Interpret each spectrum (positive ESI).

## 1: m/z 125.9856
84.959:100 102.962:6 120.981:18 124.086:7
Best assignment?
Likely calcium adduct ion: CaC3H4NO2+. This scan alone may not settle the call. tR 425 s.

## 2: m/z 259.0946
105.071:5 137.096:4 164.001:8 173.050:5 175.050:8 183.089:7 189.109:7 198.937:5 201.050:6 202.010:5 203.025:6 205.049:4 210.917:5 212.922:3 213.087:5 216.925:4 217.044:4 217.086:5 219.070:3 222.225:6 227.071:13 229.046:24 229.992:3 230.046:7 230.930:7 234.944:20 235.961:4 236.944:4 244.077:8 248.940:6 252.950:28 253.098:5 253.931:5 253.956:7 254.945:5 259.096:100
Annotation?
Ion formula C15H15O4+; adduct and structure open. This scan alone may not settle the call. tR 417 s.

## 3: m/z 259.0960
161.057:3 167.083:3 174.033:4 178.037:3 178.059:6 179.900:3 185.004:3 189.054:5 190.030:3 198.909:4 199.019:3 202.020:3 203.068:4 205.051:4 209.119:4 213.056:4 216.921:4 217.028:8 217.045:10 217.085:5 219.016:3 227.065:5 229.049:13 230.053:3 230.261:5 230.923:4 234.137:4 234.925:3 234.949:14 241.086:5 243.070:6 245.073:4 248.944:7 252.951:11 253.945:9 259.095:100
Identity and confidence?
Ion formula probably C15H15O4+. tR 418 s.

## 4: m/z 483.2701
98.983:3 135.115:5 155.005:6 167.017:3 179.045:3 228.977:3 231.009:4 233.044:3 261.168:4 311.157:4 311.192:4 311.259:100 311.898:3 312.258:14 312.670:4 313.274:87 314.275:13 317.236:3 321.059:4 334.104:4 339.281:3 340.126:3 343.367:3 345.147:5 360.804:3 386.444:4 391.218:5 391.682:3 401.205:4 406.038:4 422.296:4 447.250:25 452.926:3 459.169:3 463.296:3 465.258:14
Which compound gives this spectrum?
Ion formula C22H44O9P+; adduct and structure open. This scan alone may not settle the call. tR 441 s.

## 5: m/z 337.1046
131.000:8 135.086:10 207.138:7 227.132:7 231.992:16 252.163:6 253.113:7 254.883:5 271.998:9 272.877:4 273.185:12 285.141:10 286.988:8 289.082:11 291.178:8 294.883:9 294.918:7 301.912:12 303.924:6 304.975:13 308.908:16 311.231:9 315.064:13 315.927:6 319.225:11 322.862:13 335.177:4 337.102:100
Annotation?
Ion formula probably C18H18NaO5+. Another ion of the same compound would help confirm this. tR 428 s.

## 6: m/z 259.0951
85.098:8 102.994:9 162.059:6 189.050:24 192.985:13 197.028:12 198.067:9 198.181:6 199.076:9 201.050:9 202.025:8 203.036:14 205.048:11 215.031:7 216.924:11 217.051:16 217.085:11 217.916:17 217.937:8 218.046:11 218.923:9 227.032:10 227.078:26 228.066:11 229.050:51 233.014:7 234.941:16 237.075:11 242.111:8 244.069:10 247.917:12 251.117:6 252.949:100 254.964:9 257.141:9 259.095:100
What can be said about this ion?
Ion formula C15H15O4+; adduct and structure open. This scan alone may not settle the call. Much of the strong signal is not assigned to this ion. tR 423 s.

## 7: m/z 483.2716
83.087:4 98.984:7[H4O4P+] 104.100:2 107.086:4 155.009:18[C3H8O5P+] 173.020:6 211.041:3 229.052:5 237.219:3 247.058:5 280.838:2 311.258:100[C19H35O3+] 312.257:13 313.267:3 317.070:2 339.253:2 339.290:10 340.291:3 369.197:3 370.907:2 381.266:2 391.229:4 419.228:3 428.201:2 447.253:17 448.251:5 460.322:2 465.259:12[C22H42O8P+ loss of H2O] 466.256:2
Annotation?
C22H44O9P+; most likely C22H43O9P as [M+H]+. No structure assigned. Class: Glycerophospholipids. tR 438 s.

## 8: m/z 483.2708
97.100:2 98.984:3 153.128:5 155.010:17 173.020:4[C3H10O6P+] 189.158:2 221.082:2 222.917:2 229.041:2 247.883:3 253.909:2 261.977:2 266.121:2 281.931:2 311.257:100[C19H35O3+] 311.333:3 312.262:22 313.273:19[C19H37O3+] 329.887:3 340.290:5 391.221:5[C19H36O6P+ loss of C3H8O3] 399.310:2 421.083:2 441.059:2 447.242:11 448.262:2 465.258:9[C22H42O8P+ loss of H2O] 466.259:3 474.904:2
Annotation?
C22H44O9P+; most likely C22H43O9P as [M+H]+. No structure assigned. Class: Glycerophospholipids. tR 439 s.

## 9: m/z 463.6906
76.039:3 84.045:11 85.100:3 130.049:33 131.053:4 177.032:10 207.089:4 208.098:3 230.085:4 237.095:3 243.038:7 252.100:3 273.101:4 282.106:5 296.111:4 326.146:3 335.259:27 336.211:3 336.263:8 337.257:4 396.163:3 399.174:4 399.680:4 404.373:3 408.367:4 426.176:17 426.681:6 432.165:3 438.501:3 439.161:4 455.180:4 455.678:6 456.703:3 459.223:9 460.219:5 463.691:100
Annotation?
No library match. No formula scored well. By mass alone: 130.049 C5H8NO3+, 85.100 C6H13+, 84.045 C4H6NO+, 76.039 C2H6NO2+. tR 444 s.

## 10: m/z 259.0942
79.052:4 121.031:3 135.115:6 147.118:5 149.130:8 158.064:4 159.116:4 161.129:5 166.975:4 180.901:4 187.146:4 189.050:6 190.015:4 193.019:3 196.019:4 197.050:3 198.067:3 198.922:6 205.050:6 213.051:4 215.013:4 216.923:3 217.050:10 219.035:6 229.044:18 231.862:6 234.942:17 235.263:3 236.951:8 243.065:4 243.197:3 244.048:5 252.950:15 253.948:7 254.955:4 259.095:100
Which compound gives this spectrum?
Ion formula C15H15O4+; adduct and structure open. This scan alone may not settle the call. tR 421 s.

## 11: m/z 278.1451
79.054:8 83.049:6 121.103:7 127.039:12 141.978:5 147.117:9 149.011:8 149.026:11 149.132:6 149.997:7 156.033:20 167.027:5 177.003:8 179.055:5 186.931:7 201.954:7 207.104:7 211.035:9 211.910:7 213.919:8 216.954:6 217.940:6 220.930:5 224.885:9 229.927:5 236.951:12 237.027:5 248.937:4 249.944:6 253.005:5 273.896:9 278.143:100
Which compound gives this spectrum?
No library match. No formula scored well. By mass alone: 79.054 C6H7+. tR 442 s.

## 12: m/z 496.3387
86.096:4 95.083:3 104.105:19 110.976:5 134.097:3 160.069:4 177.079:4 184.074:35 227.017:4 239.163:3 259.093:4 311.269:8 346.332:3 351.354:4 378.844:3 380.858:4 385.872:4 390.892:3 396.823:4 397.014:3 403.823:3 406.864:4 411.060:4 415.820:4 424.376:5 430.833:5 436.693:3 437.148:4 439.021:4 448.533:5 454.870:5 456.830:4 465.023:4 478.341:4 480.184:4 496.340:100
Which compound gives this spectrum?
Ion formula probably C24H51NO7P+. tR 440 s.

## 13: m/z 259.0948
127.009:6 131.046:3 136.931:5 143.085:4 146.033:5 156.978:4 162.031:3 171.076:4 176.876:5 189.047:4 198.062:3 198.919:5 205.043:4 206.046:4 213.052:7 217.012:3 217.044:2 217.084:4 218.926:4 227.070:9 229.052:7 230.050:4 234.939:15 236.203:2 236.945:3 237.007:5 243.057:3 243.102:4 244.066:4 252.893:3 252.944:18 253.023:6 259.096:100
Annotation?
Ion formula probably C15H15O4+. tR 416 s.

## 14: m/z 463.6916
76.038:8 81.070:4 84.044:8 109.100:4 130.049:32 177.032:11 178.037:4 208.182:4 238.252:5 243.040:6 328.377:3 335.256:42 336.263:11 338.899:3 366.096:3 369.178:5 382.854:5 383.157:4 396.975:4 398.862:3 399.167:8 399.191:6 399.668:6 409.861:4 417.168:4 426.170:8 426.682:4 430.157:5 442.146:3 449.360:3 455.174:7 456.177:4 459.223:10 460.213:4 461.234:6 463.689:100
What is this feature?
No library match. No formula scored well. By mass alone: 130.049 C5H8NO3+, 109.100 C8H13+, 84.044 C4H6NO+, 81.070 C6H9+, 76.038 C2H6NO2+. tR 446 s.

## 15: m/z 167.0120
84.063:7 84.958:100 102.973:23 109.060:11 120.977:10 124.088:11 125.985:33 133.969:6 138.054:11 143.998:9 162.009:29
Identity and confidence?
Likely manganese adduct ion: MnC6H10NO+. tR 425 s.

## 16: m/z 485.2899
98.982:4 121.099:4 155.007:4 161.119:4 173.025:4 175.989:4 190.088:5 239.226:4 285.193:5 293.891:5 302.106:4 311.258:38[C19H35O3+] 312.259:14 313.215:4 313.273:100[C19H37O3+] 314.273:24 315.278:6 369.884:4 378.149:5 382.202:4 398.863:4 404.163:5 407.868:6 408.371:5 410.304:4 419.223:5 428.855:5 429.856:4 432.139:5 434.532:7 437.048:4 446.869:8 447.250:11 448.250:10 464.916:4 465.256:7
What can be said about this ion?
Tentatively the lipid LPG 16:0 (C22H45O9P, [M+H]+). This scan alone may not settle the call. tR 442 s.

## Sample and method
Sample origin: Citrus sinensis
Acquired on: maXis 4G
Preparation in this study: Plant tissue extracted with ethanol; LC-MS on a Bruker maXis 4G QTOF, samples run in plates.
Health: Survivor
Hlb disease rating: 2.5
Strain: Parson Brown
Genotype: rootstock: Sour Orange
Material: Roots
Data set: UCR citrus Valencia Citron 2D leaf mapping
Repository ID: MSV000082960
